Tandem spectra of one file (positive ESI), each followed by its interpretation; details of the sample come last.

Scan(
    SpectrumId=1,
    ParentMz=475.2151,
    peak_list=[(229.1552, 999, "C11H21N2O3+"), (459.2809, 455), (475.2185, 148, "C20H35N4O7S+ (precursor)"), (219.0809, 124), (460.2840, 120), (344.1210, 118), (230.1604, 109), (133.0863, 88, "C6H13O3+"), (247.0740, 66), (459.2333, 63), (171.0768, 59, "C7H11N2O3+"), (309.1902, 50), (177.1087, 50), (191.0970, 43, "C6H15N4OS+")]
)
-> C20H35N4O7S+; most likely C20H34N4O7S as [M+H]+. No structure assigned. A better scan would help confirm this. It comes off at 171 s.
Candidates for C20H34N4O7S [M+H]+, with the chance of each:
  CCC(C)C(NC(=O)C1CCCN1C(=O)C(CCSC)NC(=O)C(N)CC(=O)O)C(=O)O (in silico): 0.10
  CSCCC(NC(=O)C(N)CC(=O)O)C(=O)N1CCCC1C(=O)NC(CC(C)C)C(=O)O (in silico): 0.03
  something else: 0.87

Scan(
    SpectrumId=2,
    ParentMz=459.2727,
    peak_list=[(133.0871, 999, "C6H13O3+"), (177.1111, 759, "C8H17O4+"), (89.0586, 284, "C4H9O2+"), (178.1195, 223), (371.2221, 210), (239.1427, 159, "C17H19O+"), (221.1370, 151, "C10H21O5+"), (229.1548, 141), (415.2547, 139, "C18H39O10+ (loss of C2H4O)"), (211.1434, 105), (283.1723, 105), (133.0108, 95), (133.0498, 95, "C5H9O4+"), (257.1346, 93)]
)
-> Tentatively decaethylene glycol, OCCOCCOCCOCCOCCOCCOCCOCCOCCOCCO (C20H42O11, [M+H]+). It comes off at 172 s.
Candidates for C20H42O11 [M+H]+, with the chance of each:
  decaethylene glycol, OCCOCCOCCOCCOCCOCCOCCOCCOCCOCCO: 0.64
  something else: 0.36

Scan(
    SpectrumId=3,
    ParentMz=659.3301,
    peak_list=[(245.1136, 999), (489.2345, 241), (246.1154, 155), (217.1362, 140, "C13H17N2O+"), (490.2416, 114, "C26H36NO8+ (loss of C6H11N5O)"), (415.2296, 79), (268.1696, 58, "C18H22NO+"), (657.3179, 38), (387.2431, 36), (171.1132, 32), (392.1754, 31)]
)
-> Likely CC(NC(=O)C(N)C(C)C)C(=O)N1CCCC1C(=O)NC(Cc1ccccc1)C(=O)N1CCCC1C(=O)NC(CCC(=O)O)C(=O)O or a close isomer (C32H46N6O9, [M+H]+). Likely class: Carboxylic acids and derivatives. It comes off at 176 s.
Candidates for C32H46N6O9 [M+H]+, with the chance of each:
  CC(NC(=O)C(N)C(C)C)C(=O)N1CCCC1C(=O)NC(Cc1ccccc1)C(=O)N1CCCC1C(=O)NC(CCC(=O)O)C(=O)O: 0.78
  something else: 0.22

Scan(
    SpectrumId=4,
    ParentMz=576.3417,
    peak_list=[(576.3486, 999, "C28H46N7O6+ (precursor)"), (223.1572, 325), (251.1477, 284), (183.1485, 272), (211.1472, 173, "C16H19+"), (326.2129, 150), (178.1344, 83, "C10H16N3+"), (462.2921, 59, "C27H36N5O2+ (loss of CH10N2O4)"), (212.1458, 58), (461.2817, 52), (224.1546, 50), (110.0705, 48, "C5H8N3+"), (252.1478, 44), (327.2070, 42, "C20H27N2O2+")]
)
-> C28H46N7O6+; most likely C28H45N7O6 as [M+H]+. No structure assigned. Likely class: Polypeptides. A better scan would help confirm this. It comes off at 177 s.
Candidates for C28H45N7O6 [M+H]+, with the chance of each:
  CC(C)CC(NC(=O)C1CCCN1C(=O)C(CC(C)C)NC(=O)C(N)Cc1cnc[nH]1)C(=O)N1CCCC1C(=O)O: 0.11
  CCC(C)C(NC(=O)C1CCCN1C(=O)C(NC(=O)C(N)Cc1cnc[nH]1)C(C)CC)C(=O)N1CCCC1C(=O)O (in silico): 0.03
  CCC(C)C(NC(=O)C(N)Cc1cnc[nH]1)C(=O)N1CCCC1C(=O)NC(CC(C)C)C(=O)N1CCCC1C(=O)O (in silico): 0.03
  something else: 0.83

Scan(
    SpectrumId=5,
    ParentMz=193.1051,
    peak_list=[(103.0397, 999, "C4H7O3+ (loss of C4H10O2)"), (117.0912, 465, "C6H13O2+ (loss of C2H4O3)"), (193.1073, 117, "C8H17O5+ (precursor)"), (104.0455, 68), (103.0807, 64), (169.0618, 64), (116.0721, 58)]
)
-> Best ion formula, uncertain: C8H17O5+. Another ion of the same compound would help confirm this. It comes off at 179 s.

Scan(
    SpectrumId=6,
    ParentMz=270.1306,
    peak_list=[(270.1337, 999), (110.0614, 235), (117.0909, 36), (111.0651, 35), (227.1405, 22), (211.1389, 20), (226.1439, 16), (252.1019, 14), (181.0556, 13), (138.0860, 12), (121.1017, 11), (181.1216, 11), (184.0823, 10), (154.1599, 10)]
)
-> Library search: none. Tentative formulas, best first: C13H20NO5+ 0.36. It comes off at 189 s.

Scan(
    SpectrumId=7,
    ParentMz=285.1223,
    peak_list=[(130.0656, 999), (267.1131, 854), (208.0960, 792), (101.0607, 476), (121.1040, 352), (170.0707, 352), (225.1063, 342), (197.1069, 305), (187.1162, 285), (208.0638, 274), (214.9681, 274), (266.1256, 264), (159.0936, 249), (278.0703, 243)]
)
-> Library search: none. No formula scored well. Neutral losses: H2O to 267.1131. Low-mass fragments fit 130.0656 C9H8N+. Commonly read as 130.0656 (indole methylene), though other structures fit. It comes off at 190 s.

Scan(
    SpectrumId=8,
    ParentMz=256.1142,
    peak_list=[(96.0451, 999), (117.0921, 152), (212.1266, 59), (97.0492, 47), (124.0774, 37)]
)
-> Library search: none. Tentative formulas, best first: C12H18NO5+ 0.25. It comes off at 193 s.

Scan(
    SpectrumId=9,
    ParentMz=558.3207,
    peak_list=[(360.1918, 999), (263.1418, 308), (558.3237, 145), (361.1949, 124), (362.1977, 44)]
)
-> Likely CC(C)C(N)C(=O)NC(C(=O)N1CCCC1C(=O)N1CCCC1C(=O)NC(Cc1ccccc1)C(=O)O)C(C)C or a close isomer (C29H43N5O6, [M+H]+). Likely class: Polypeptides. It comes off at 193 s.
Candidates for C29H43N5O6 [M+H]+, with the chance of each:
  CC(C)C(N)C(=O)NC(C(=O)N1CCCC1C(=O)N1CCCC1C(=O)NC(Cc1ccccc1)C(=O)O)C(C)C: 0.75
  something else: 0.25

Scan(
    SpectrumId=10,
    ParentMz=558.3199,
    peak_list=[(360.1923, 999), (263.1402, 358, "C14H19N2O3+"), (361.1934, 249), (558.3246, 127, "C29H44N5O6+ (precursor)"), (264.1420, 67), (362.1882, 54), (201.1316, 35), (167.1188, 34)]
)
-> Likely CC(C)C(N)C(=O)NC(C(=O)N1CCCC1C(=O)N1CCCC1C(=O)NC(Cc1ccccc1)C(=O)O)C(C)C or a close isomer (C29H43N5O6, [M+H]+). Likely class: Polypeptides. It comes off at 194 s.
Candidates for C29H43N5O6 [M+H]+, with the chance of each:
  CC(C)C(N)C(=O)NC(C(=O)N1CCCC1C(=O)N1CCCC1C(=O)NC(Cc1ccccc1)C(=O)O)C(C)C: 0.74
  something else: 0.26

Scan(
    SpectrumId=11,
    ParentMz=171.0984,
    peak_list=[(125.0965, 999, "C8H13O+ (loss of CH2O2)"), (97.1009, 345, "C7H13+ (loss of C2H2O3)"), (98.1069, 157), (135.0832, 128), (107.0868, 107, "C8H11+ (loss of CH2O2 + H2O)"), (126.0979, 71), (79.0506, 61), (83.0864, 59, "C6H11+ (loss of C3H4O3)"), (153.0883, 46), (83.0669, 44), (84.0899, 44), (111.0684, 44), (81.0730, 43), (143.0818, 42)]
)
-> Ion formula C9H15O3+; adduct and structure open. A better scan would help confirm this. It comes off at 195 s.

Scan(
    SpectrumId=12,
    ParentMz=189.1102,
    peak_list=[(189.1115, 999, "C9H17O4+ (precursor)"), (171.1003, 673, "C9H15O3+ (loss of H2O)"), (99.0447, 195, "C5H7O2+ (loss of C4H10O2)"), (125.0922, 182), (170.1612, 131), (165.1162, 118), (181.0422, 103), (107.0291, 92), (126.0957, 90), (135.0809, 71, "C9H11O+ (loss of 3 H2O)"), (172.1267, 69), (183.1224, 60), (182.1381, 36)]
)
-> C9H17O4+; most likely C9H16O4 as [M+H]+. No structure assigned. It comes off at 197 s.
Candidates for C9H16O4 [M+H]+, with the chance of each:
  Azelaic acid, O=C(O)CCCCCCCC(=O)O: 0.19
  something else: 0.81

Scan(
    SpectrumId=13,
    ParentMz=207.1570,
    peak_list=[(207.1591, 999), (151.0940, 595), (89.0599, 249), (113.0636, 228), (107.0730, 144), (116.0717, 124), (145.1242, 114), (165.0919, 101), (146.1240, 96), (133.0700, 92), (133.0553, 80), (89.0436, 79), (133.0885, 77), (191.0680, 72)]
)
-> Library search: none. No formula scored well. It comes off at 198 s.

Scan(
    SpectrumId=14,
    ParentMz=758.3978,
    peak_list=[(758.4089, 999, "C37H56N7O10+ (precursor)"), (344.1809, 974), (588.3008, 252), (227.1038, 233), (217.1335, 175, "C13H17N2O+"), (345.1870, 170), (245.1280, 152, "C14H17N2O2+"), (268.1658, 144, "C13H22N3O3+"), (199.1086, 121, "C9H15N2O3+"), (229.1206, 100), (491.2452, 65), (589.3096, 60, "C31H45N2O9+ (loss of C6H11N5O)"), (247.1267, 56), (387.2328, 54)]
)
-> C37H56N7O10+; most likely C37H55N7O10 as [M+H]+. No structure assigned. Likely class: Carboxylic acids and derivatives. It comes off at 200 s.
Candidates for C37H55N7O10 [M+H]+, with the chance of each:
  CC(NC(=O)C(N)C(C)C)C(=O)N1CCCC1C(=O)NC(Cc1ccccc1)C(=O)N1CCCC1C(=O)NC(CCC(=O)O)C(=O)NC(C(=O)O)C(C)C (in silico): 0.22
  something else: 0.78

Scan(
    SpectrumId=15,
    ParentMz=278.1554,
    peak_list=[(188.0915, 999, "C8H14NO4+ (loss of C4H10O2)"), (135.0983, 288), (142.0846, 186), (232.1584, 172), (217.1421, 161, "C11H21O4+ (loss of CH3NO2)"), (278.1527, 151), (138.1366, 149), (117.0704, 142, "C9H9+ (loss of C3H15NO6)"), (143.0883, 127), (241.1007, 125), (257.0742, 110), (189.0985, 109), (276.0991, 80), (193.0402, 70)]
)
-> C12H24NO6+; most likely C12H23NO6 as [M+H]+. No structure assigned. Likely class: Carboxylic acids and derivatives. A better scan would help confirm this. It comes off at 201 s.
Candidates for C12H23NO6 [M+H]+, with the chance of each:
  COCCOCCOC(=O)NC(CC(C)C)C(=O)O: 0.28
  something else: 0.72

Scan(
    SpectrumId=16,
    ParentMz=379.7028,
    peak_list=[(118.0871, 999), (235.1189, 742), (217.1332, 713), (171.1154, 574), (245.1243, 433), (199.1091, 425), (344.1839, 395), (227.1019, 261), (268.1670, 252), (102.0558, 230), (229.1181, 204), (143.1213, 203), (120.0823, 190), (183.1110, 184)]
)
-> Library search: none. No formula scored well. Low-mass fragments fit 118.0871 C5H12NO2+, 102.0558 C4H8NO2+. It comes off at 201 s.

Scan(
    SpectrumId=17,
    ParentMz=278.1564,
    peak_list=[(202.1090, 999, "C9H16NO4+ (loss of C3H8O2)"), (121.0864, 886, "C5H13O3+ (loss of C7H11NO3)"), (103.0729, 332), (156.1017, 249, "C8H14NO2+ (loss of C4H10O4)"), (101.0627, 228), (255.1013, 219), (232.1570, 179, "C11H22NO4+ (loss of CH2O2)"), (191.0597, 170), (260.1521, 160, "C12H22NO5+ (loss of H2O)"), (159.0842, 141), (217.1431, 138, "C11H21O4+ (loss of CH3NO2)"), (172.1051, 126), (189.0116, 119), (261.0375, 109)]
)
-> C12H24NO6+; most likely C12H23NO6 as [M+H]+. No structure assigned. A better scan would help confirm this. It comes off at 206 s.
Candidates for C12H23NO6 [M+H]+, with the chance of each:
  COCCOCCOC(=O)NC(CC(C)C)C(=O)O: 0.32
  something else: 0.68

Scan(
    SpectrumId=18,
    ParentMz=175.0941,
    peak_list=[(143.0695, 999, "C7H11O3+ (loss of CH4O)"), (111.0428, 331, "C6H7O2+ (loss of C2H8O2)"), (161.0806, 244, "C7H13O4+ (loss of CH2)"), (175.0969, 149, "C8H15O4+ (precursor)"), (144.0707, 99), (129.0595, 88), (115.0739, 72), (97.0645, 62, "C6H9O+ (loss of C2H6O3)"), (162.0802, 56), (144.0394, 53), (143.0188, 34)]
)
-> [M+H]+ of C8H14O4, probably Dimethyl adipate, COC(=O)CCCCC(=O)OC. It comes off at 207 s.
Candidates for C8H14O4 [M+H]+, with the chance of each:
  Dimethyl adipate, COC(=O)CCCCC(=O)OC: 0.81
  something else: 0.19

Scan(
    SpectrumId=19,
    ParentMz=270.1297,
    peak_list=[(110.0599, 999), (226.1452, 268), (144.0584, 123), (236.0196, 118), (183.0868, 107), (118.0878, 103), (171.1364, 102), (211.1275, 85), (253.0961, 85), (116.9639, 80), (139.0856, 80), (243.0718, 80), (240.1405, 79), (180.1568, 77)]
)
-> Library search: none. Tentative formulas, best first: C13H20NO5+ 0.10. Low-mass fragments fit 118.0878 C5H12NO2+. It comes off at 207 s.

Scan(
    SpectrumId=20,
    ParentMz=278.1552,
    peak_list=[(202.1075, 999, "C9H16NO4+ (loss of C3H8O2)"), (121.0861, 570, "C5H13O3+ (loss of C7H11NO3)"), (232.1541, 279, "C11H22NO4+ (loss of CH2O2)"), (103.0749, 259, "C5H11O2+ (loss of C7H13NO4)"), (156.1021, 230, "C8H14NO2+ (loss of C4H10O4)"), (100.0388, 179, "C4H6NO2+ (loss of C8H18O4)"), (203.1125, 134), (278.1561, 114), (260.1552, 86), (122.0879, 66), (204.1146, 32)]
)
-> C12H24NO6+; most likely C12H23NO6 as [M+H]+. No structure assigned. It comes off at 208 s.
Candidates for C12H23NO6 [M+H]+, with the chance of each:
  COCCOCCOC(=O)NC(CC(C)C)C(=O)O: 0.39
  something else: 0.61

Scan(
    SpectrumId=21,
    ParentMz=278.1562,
    peak_list=[(202.1071, 999, "C9H16NO4+ (loss of C3H8O2)"), (121.0866, 560, "C5H13O3+ (loss of C7H11NO3)"), (103.0761, 354, "C5H11O2+ (loss of C7H13NO4)"), (278.1577, 201, "C12H24NO6+ (precursor)"), (232.1562, 191, "C11H22NO4+ (loss of CH2O2)"), (156.1031, 184, "C8H14NO2+ (loss of C4H10O4)"), (100.0406, 119, "C4H6NO2+ (loss of C8H18O4)"), (203.1131, 56)]
)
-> C12H24NO6+; most likely C12H23NO6 as [M+H]+. No structure assigned. Likely class: Carboxylic acids and derivatives. It comes off at 209 s.
Candidates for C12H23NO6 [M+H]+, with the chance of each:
  COCCOCCOC(=O)NC(CC(C)C)C(=O)O: 0.39
  something else: 0.61

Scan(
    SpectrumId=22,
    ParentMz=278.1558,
    peak_list=[(202.1085, 999, "C9H16NO4+ (loss of C3H8O2)"), (121.0878, 611, "C5H13O3+ (loss of C7H11NO3)"), (232.1554, 322, "C11H22NO4+ (loss of CH2O2)"), (103.0753, 302, "C5H11O2+ (loss of C7H13NO4)"), (278.1594, 234, "C12H24NO6+ (precursor)"), (203.1144, 202), (156.1020, 202, "C8H14NO2+ (loss of C4H10O4)"), (235.0820, 65), (100.0404, 62, "C4H6NO2+ (loss of C8H18O4)"), (122.0964, 51, "C8H12N+ (loss of C4H12O6)"), (157.1082, 47), (104.0766, 44), (89.0257, 44), (172.0970, 43, "C8H14NO3+ (loss of C4H10O3)")]
)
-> C12H24NO6+; most likely C12H23NO6 as [M+H]+. No structure assigned. It comes off at 210 s.
Candidates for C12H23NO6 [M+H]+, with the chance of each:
  COCCOCCOC(=O)NC(CC(C)C)C(=O)O: 0.39
  something else: 0.61

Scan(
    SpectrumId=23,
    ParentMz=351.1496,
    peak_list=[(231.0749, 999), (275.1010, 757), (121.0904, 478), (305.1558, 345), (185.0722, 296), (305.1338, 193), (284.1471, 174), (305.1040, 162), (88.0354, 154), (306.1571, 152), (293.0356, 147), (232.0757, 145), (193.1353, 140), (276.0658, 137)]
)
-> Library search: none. No formula scored well. It comes off at 220 s.

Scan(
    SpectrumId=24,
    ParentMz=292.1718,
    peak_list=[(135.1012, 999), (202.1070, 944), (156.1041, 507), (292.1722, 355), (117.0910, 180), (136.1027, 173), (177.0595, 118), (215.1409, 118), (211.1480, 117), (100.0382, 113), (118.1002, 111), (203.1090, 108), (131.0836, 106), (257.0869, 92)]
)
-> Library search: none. No formula scored well. Low-mass fragments fit 135.1012 C6H15O3+. It comes off at 223 s.

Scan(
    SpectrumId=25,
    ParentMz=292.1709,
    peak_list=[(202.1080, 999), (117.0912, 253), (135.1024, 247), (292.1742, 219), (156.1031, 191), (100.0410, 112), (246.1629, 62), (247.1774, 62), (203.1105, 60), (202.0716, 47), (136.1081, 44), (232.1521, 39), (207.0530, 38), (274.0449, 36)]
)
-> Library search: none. Tentative formulas, best first: C13H26NO6+ 0.34. Low-mass fragments fit 100.0410 C4H6NO2+. It comes off at 229 s.

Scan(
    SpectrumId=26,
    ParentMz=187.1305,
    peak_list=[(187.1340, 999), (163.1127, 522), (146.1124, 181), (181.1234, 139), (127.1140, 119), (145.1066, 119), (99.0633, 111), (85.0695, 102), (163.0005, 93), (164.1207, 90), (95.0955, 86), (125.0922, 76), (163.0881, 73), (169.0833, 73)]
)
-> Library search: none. No formula scored well. It comes off at 230 s.

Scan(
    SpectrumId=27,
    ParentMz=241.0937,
    peak_list=[(223.0890, 999, "C14H11N2O+ (loss of H2O)"), (211.0887, 658, "C13H11N2O+ (loss of CH2O)"), (185.0706, 205, "C11H9N2O+ (loss of C3H4O)"), (212.0933, 132), (214.0734, 109), (224.0917, 100), (167.0554, 87), (169.0822, 82), (167.1390, 76), (193.0731, 62), (223.1319, 60), (194.1255, 59), (163.0727, 56), (213.0863, 56)]
)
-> Best ion formula, uncertain: C14H13N2O2+. A better scan would help confirm this. It comes off at 233 s.

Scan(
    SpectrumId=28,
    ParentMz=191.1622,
    peak_list=[(117.0928, 999, "C6H13O2+ (loss of C4H10O)"), (115.1126, 731, "C7H15O+ (loss of C3H8O2)"), (191.1646, 691, "C10H23O3+ (precursor)"), (112.0762, 174), (173.1490, 159), (118.0971, 129), (101.0911, 95), (122.0959, 81), (101.0545, 77), (158.1214, 77), (148.9561, 70), (99.0706, 68), (104.9707, 66), (115.0875, 66)]
)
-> C10H23O3+; most likely C10H22O3 as [M+H]+. No structure assigned. Likely class: Organooxygen compounds. A better scan would help confirm this. It comes off at 235 s.

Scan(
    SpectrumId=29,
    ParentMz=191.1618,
    peak_list=[(115.1122, 999, "C7H15O+ (loss of C3H8O2)"), (191.1642, 487, "C10H23O3+ (precursor)"), (116.1141, 102), (117.0911, 89, "C6H13O2+ (loss of C4H10O)"), (173.1530, 85, "C10H21O2+ (loss of H2O)"), (97.1015, 35)]
)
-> C10H23O3+; most likely C10H22O3 as [M+H]+. No structure assigned. Likely class: Organooxygen compounds. A better scan would help confirm this. It comes off at 238 s.

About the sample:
Instrument: maXis
Preparation in this study: Mouse samples and SA113 culture extracts (EtOAc/CHCl3 or MeOH) analysed by LC-MS on a maXis qTOF instrument.
Run details: run type: medium control; strain: SA113; extract: ethyl acetate/chloroform
Data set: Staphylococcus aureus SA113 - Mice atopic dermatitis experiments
Tags: atopic dermatitis, Staphylococcus aureus
MassIVE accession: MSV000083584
